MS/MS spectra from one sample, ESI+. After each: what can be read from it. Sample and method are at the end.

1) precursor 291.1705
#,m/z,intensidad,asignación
1,70.066,13,C4H8N+
2,81.070,8,C6H9+
3,84.081,9,C5H10N+
4,86.097,8,C5H12N+
5,98.097,14,C6H12N+
6,102.092,12,C5H12NO+
7,115.123,11,C6H15N2+
8,123.117,10,C9H15+
9,145.029,37,C9H5O2+
10,177.055,100,C10H9O3+
11,202.108,11,
12,227.119,9,C14H15N2O+
13,273.124,31,
14,291.171,23,precursor
Result: Ion C16H23N2O3+, likely [M+H]+ of C16H22N2O3; structure open. (p = 0.77). RT = 7.7 min.
Possible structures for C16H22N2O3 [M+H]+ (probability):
  16% COc1cc(C=CC(=O)NC2CCN(C)CC2)ccc1O (in silico)
  84% not listed

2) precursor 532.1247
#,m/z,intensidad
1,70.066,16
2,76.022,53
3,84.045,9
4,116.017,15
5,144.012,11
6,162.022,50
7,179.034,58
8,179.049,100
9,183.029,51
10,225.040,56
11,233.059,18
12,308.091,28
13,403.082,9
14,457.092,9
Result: By mass alone: 84.045 C4H6NO+, 70.066 C4H8N+. Possible markers: 70.066 (proline immonium). Candidate ion formulas, none certain: C23H27NNaO10S+ (score 0.12, explains 94%). RT = 7.7 min

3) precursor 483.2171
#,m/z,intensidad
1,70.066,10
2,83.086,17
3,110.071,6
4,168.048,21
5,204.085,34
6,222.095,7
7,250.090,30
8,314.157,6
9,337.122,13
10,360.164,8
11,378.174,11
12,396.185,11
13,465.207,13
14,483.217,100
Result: Losses from the precursor: H2O to 465.207. By mass alone: 110.071 C5H8N3+, 83.086 C6H11+, 70.066 C4H8N+. Possible markers: 110.071 (histidine immonium), 70.066 (proline immonium). Candidate ion formulas, none certain: C23H35N2O7S+ (score 0.37, explains 96%). RT = 7.8 min

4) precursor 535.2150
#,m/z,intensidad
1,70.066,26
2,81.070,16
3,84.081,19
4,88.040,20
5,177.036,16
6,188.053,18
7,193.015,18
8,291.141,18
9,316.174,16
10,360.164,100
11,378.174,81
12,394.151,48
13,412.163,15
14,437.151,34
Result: By mass alone: 88.040 C3H6NO2+, 84.081 C5H10N+, 81.070 C6H9+, 70.066 C4H8N+. Possible markers: 84.081 (lysine or pipecolate immonium), 70.066 (proline immonium). RT = 7.8 min

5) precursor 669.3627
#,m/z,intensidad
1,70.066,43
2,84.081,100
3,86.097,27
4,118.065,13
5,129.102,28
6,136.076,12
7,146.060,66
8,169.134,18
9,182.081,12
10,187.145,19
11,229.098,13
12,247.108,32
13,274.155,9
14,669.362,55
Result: By mass alone: 118.065 C8H8N+, 86.097 C5H12N+, 84.081 C5H10N+, 70.066 C4H8N+. Possible markers: 86.097 (leucine or isoleucine immonium), 84.081 (lysine or pipecolate immonium), 70.066 (proline immonium). RT = 7.9 min

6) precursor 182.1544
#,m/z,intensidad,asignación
1,72.081,10,C4H10N+
2,83.086,24,C6H11+
3,95.086,8,C7H11+
4,98.060,11,C5H8NO+
5,111.081,15,C7H11O+
6,123.045,5,
7,136.048,8,
8,136.076,28,
9,140.107,34,C8H14NO+
10,146.032,9,
11,154.085,6,
12,164.043,33,
13,164.071,15,
14,182.154,100,precursor
Result: Tentative composition C11H20NO+. (p = 0.70). RT = 7.9 min

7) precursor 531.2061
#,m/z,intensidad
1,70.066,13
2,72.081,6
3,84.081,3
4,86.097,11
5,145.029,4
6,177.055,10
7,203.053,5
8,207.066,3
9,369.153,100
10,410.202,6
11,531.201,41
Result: Losses from the precursor: C6H10O5 to 369.153. By mass alone: 86.097 C5H12N+, 72.081 C4H10N+, 70.066 C4H8N+. RT = 8.1 min

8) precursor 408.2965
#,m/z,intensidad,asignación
1,83.086,4,
2,116.017,3,
3,162.022,5,
4,212.238,8,C14H30N+
5,228.233,20,C14H30NO+
6,230.248,7,C14H32NO+
7,246.243,100,C14H32NO2+
8,262.110,2,
9,288.254,2,
10,408.296,37,precursor
Result: Ion C20H42NO7+, likely [M+H]+ of C20H41NO7; structure open. (p = 0.90). RT = 8.3 min

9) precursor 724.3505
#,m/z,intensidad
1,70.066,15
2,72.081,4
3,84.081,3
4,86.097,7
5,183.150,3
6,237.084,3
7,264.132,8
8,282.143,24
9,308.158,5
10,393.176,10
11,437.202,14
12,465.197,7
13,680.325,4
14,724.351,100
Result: By mass alone: 86.097 C5H12N+, 84.081 C5H10N+, 72.081 C4H10N+, 70.066 C4H8N+. Possible markers: 86.097 (leucine or isoleucine immonium), 70.066 (proline immonium). Candidate ion formulas, none certain: C31H54N3O16+ (score 0.38, explains 100%). RT = 8.4 min

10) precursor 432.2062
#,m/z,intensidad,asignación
1,81.070,18,C6H9+
2,86.097,15,C5H12N+
3,93.070,13,C7H9+
4,95.049,20,C6H7O+
5,95.086,18,C7H11+
6,122.027,35,C3H8NO2S+
7,123.044,24,C7H7O2+
8,174.059,19,C7H12NO2S+
9,205.123,24,C13H17O2+
10,257.154,29,C17H21O2+
11,275.164,100,C17H23O3+
12,293.175,16,C17H25O4+
13,396.185,22,C20H30NO5S+
14,414.337,23,
Result: Tentative composition C20H34NO7S+. (p = 0.55). RT = 8.4 min

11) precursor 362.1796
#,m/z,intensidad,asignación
1,81.070,5,C6H9+
2,86.097,13,C5H12N+
3,95.086,12,C7H11+
4,136.062,19,
5,202.069,6,C12H12NS+
6,216.085,5,C13H14NS+
7,236.075,5,C12H14NO2S+
8,250.090,5,C13H16NO2S+
9,261.083,5,C14H15NO2S+•
10,290.121,5,C16H20NO2S+
11,290.158,6,C17H24NOS+
12,316.173,6,C19H26NOS+
13,344.168,13,C20H26NO2S+
14,362.180,100,precursor
Result: Tentative composition C20H28NO3S+. Another ion of the same compound would help confirm this. (p = 0.83). RT = 8.5 min

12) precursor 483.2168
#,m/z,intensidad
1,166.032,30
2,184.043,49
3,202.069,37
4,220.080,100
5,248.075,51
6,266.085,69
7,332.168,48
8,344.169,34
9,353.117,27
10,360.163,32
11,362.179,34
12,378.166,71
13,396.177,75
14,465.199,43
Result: Not annotated. RT = 8.5 min

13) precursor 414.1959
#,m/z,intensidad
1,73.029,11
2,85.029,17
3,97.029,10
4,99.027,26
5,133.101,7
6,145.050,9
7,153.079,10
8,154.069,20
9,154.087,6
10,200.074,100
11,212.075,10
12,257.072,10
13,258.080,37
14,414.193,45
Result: By mass alone: 154.087 C8H12NO2+, 133.101 C10H13+, 97.029 C5H5O2+, 85.029 C4H5O2+, 73.029 C3H5O2+. Candidate ion formulas, none certain: C20H32NO6S+ (score 0.35, explains 97%). RT = 8.5 min

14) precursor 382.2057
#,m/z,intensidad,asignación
1,79.055,22,C6H7+
2,81.070,28,C6H9+
3,82.065,18,C5H8N+
4,91.055,12,C7H7+
5,93.070,18,C7H9+
6,95.086,16,C7H11+
7,121.101,13,C9H13+
8,140.053,27,C7H10NS+
9,182.064,16,C9H12NOS+
10,186.059,100,C8H12NO2S+
11,221.079,12,
12,228.070,54,C10H14NO3S+
13,364.195,59,C20H30NO3S+
14,382.208,79,precursor
Result: Tentative composition C20H32NO4S+. (p = 0.53). RT = 8.6 min

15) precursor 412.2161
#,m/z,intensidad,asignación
1,79.055,45,C6H7+
2,81.070,100,C6H9+
3,93.070,40,C7H9+
4,95.086,35,C7H11+
5,201.074,71,C13H13S+
6,235.079,36,C13H15O2S+
7,236.156,38,C18H20+•
8,241.105,49,
9,269.136,49,C18H21S+
10,291.196,44,C18H27O3+
11,323.132,31,C17H23O4S+
12,394.167,40,
13,394.213,61,
14,412.218,84,precursor
Result: Tentative composition C21H34NO5S+. (p = 0.57). RT = 8.6 min

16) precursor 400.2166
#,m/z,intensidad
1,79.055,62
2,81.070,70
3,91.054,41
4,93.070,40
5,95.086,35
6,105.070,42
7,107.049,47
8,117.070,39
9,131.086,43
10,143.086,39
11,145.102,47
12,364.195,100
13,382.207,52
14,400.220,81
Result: Losses from the precursor: H2O to 382.207, 2 H2O to 364.195. Candidate ion formulas, none certain: C16H34NO10+ (score 0.55, explains 92%); C20H34NO5S+ (score 0.44, explains 100%). Under C16H34NO10+: fragments: 382.207 C16H32NO9+, 364.195 C16H30NO8+, 145.102 C11H13+, 143.086 C11H11+, 131.086 C10H11+, 117.070 C9H9+, 107.049 C7H7O+, 105.070 C8H9+, 95.086 C7H11+, 93.070 C7H9+, 91.054 C7H7+, 81.070 C6H9+, 79.055 C6H7+. RT = 8.6 min

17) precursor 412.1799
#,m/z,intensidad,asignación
1,93.070,25,C7H9+
2,95.086,45,C7H11+
3,97.029,27,C5H5O2+
4,107.049,20,C7H7O+
5,133.101,35,C10H13+
6,139.112,50,C9H15O+
7,153.055,21,C8H9O3+
8,161.097,48,C11H13O+
9,200.038,53,C8H10NO3S+
10,203.107,31,C13H15O2+
11,273.149,56,C17H21O3+
12,291.160,100,C17H23O4+
13,366.212,38,
14,394.209,51,
Result: Tentative composition C20H30NO6S+. (p = 0.70). RT = 8.7 min

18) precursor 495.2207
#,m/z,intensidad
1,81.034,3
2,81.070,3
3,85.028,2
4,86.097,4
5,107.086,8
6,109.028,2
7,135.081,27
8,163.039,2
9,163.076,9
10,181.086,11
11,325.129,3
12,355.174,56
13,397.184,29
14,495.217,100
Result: By mass alone: 135.081 C9H11O+, 107.086 C8H11+, 86.097 C5H12N+, 81.034 C5H5O+. Candidate ion formulas, none certain: C20H35N2O12+ (score 0.10, explains 96%). RT = 8.8 min

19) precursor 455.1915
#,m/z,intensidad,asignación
1,79.055,23,C6H7+
2,81.034,33,C5H5O+
3,81.070,24,C6H9+
4,85.029,73,C4H5O2+
5,95.086,19,C7H11+
6,97.029,16,C5H5O2+
7,109.029,36,C6H5O2+
8,123.117,75,C9H15+
9,127.039,43,C6H7O3+
10,189.128,20,C13H17O+
11,207.139,34,C13H19O2+
12,257.096,17,
13,293.136,100,
14,293.173,63,
Result: Composition C22H31O10+; not identified further. This scan alone may not settle the call. (p = 0.95). RT = 8.9 min

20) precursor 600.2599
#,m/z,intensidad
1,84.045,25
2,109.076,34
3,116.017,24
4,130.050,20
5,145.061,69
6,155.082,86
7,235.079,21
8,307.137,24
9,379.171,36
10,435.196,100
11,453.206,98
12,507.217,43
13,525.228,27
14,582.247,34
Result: Losses from the precursor: H2O to 582.247, C2H5NO2 to 525.228. By mass alone: 155.082 C7H11N2O2+, 145.061 C5H9N2O3+, 130.050 C5H8NO3+, 109.076 C6H9N2+, 84.045 C4H6NO+. Possible markers: 84.045 (glutamate or glutamine fragment). RT = 9.0 min

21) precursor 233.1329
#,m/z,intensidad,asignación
1,81.070,25,C6H9+
2,91.054,71,C7H7+
3,105.070,61,C8H9+
4,107.086,30,C8H11+
5,117.070,36,C9H9+
6,119.086,44,C9H11+
7,131.086,43,C10H11+
8,133.101,32,C10H13+
9,145.101,94,C11H13+
10,159.117,41,
11,173.133,36,
12,187.149,58,
13,215.144,24,
14,233.133,100,precursor
Result: Composition C18H17+; not identified further. This scan alone may not settle the call. (p = 0.98). RT = 9.1 min

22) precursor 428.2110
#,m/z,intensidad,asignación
1,79.054,10,C6H7+
2,81.070,15,C6H9+
3,91.054,18,C7H7+
4,93.070,12,C7H9+
5,95.086,11,C7H11+
6,105.070,11,C8H9+
7,109.065,25,C7H9O+
8,119.086,9,C9H11+
9,131.086,11,C10H11+
10,133.101,18,C10H13+
11,135.081,22,C9H11O+
12,289.180,10,C18H25O3+
13,307.190,34,C18H27O4+
14,428.212,100,precursor
Result: Tentative composition C21H34NO6S+. (p = 0.63). RT = 9.2 min

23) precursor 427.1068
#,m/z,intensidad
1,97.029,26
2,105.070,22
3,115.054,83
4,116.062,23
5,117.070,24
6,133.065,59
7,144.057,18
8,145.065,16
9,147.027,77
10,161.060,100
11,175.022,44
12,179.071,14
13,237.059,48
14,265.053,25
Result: Losses from the precursor: C6H10O5 to 265.053. Candidate ion formulas, none certain: C19H23O9S+ (score 0.83, explains 100%). The first would be C19H22O9S as [M+H]+. Under C19H23O9S+: peaks explained: 265.053 C13H13O4S+, 237.059 C12H13O3S+, 179.071 C10H11O3+, 175.022 C10H7OS+, 161.060 C10H9O2+, 147.027 C9H7S+, 145.065 C10H9O+, 133.065 C9H9O+, 117.070 C9H9+, 115.054 C9H7+, 105.070 C8H9+, 97.029 C5H5O2+. RT = 9.6 min

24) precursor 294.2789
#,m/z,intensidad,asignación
1,79.055,9,C6H7+
2,81.070,15,C6H9+
3,83.086,7,C6H11+
4,91.054,6,C7H7+
5,93.070,8,C7H9+
6,95.049,5,C6H7O+
7,95.086,15,C7H11+
8,105.070,6,C8H9+
9,107.086,8,C8H11+
10,109.101,8,C8H13+
11,249.160,10,
12,264.268,9,C18H34N+
13,276.268,5,C19H34N+
14,294.279,100,precursor
Result: Tentatively the lipid SPB 19:2;O2 (C19H37NO2, [M+H-H2O]+). (p = 0.67). RT = 10.1 min

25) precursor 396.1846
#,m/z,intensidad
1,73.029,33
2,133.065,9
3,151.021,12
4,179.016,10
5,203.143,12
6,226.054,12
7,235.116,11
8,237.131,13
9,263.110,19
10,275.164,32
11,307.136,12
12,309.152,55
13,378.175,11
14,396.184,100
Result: Losses from the precursor: H2O to 378.175. Candidate ion formulas, none certain: C20H30NO5S+ (score 0.89, explains 100%). The first would be C20H29NO5S as [M+H]+. Under C20H30NO5S+: peaks explained: 378.175 C20H28NO4S+, 309.152 C17H25O3S+, 307.136 C17H23O3S+, 275.164 C17H23O3+, 263.110 C15H19O2S+, 237.131 C14H21OS+, 235.116 C14H19OS+, 226.054 C10H12NO3S+, 203.143 C14H19O+, 179.016 C9H7O2S+, 151.021 C8H7OS+, 133.065 C9H9O+, 73.029 C3H5O2+. RT = 10.1 min

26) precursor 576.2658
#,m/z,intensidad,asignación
1,85.029,24,C4H5O2+
2,99.044,33,C5H7O2+
3,127.039,17,C6H7O3+
4,133.101,27,C10H13+
5,139.112,15,C9H15O+
6,141.055,27,C7H9O3+
7,161.096,29,C11H13O+
8,177.128,16,C12H17O+
9,179.107,29,C11H15O2+
10,203.107,34,C13H15O2+
11,221.118,21,C13H17O3+
12,275.164,62,C17H23O3+
13,293.175,100,C17H25O4+
14,311.185,16,C17H27O5+
Result: Tentative composition C26H42NO13+. (p = 0.80). RT = 10.6 min

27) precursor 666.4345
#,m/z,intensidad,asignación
1,86.097,20,C5H12N+
2,125.000,11,C2H6O4P+
3,184.074,100,C5H15NO4P+
4,666.433,4,precursor
Result: Tentatively the lipid PC 25:1;O2 (C33H64NO10P, [M+H]+). (p = 0.70). RT = 11.4 min

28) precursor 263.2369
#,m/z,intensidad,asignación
1,79.055,18,C6H7+
2,81.070,99,C6H9+
3,91.054,23,C7H7+
4,93.070,28,C7H9+
5,95.086,100,C7H11+
6,107.086,20,C8H11+
7,109.101,61,C8H13+
8,119.086,18,C9H11+
9,121.101,28,C9H13+
10,123.117,26,C9H15+
11,133.101,25,C10H13+
12,161.133,19,C12H17+
13,245.227,55,C18H29+
14,263.237,94,precursor
Result: Composition C18H31O+; not identified further. (p = 1.00). RT = 11.6 min

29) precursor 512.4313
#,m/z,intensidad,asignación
1,81.070,19,C6H9+
2,85.065,54,C5H9O+
3,99.044,100,C5H7O2+
4,101.060,47,C5H9O2+
5,105.070,25,C8H9+
6,113.060,36,C6H9O2+
7,133.101,67,C10H13+
8,147.117,25,C11H15+
9,151.112,17,C10H15O+
10,157.101,17,C12H13+
11,175.112,59,C12H15O+
12,184.074,23,C9H12O4+•
13,193.123,84,C12H17O2+
14,211.133,85,C12H19O3+
Result: Ion C30H58NO5+, likely [M+NH4]+ of C30H54O5; structure open. (p = 0.77). RT = 13.1 min

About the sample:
Source: Solanum lycopersicum
MS platform: Q Exactive
This injection: method: Scherzo column, positive ESI, Q Exactive; extract: methanol-water (1:1); material: Mesocarp
Study: Tomato Endophyte Positive Mode
Tags: Tomato, Endophyte
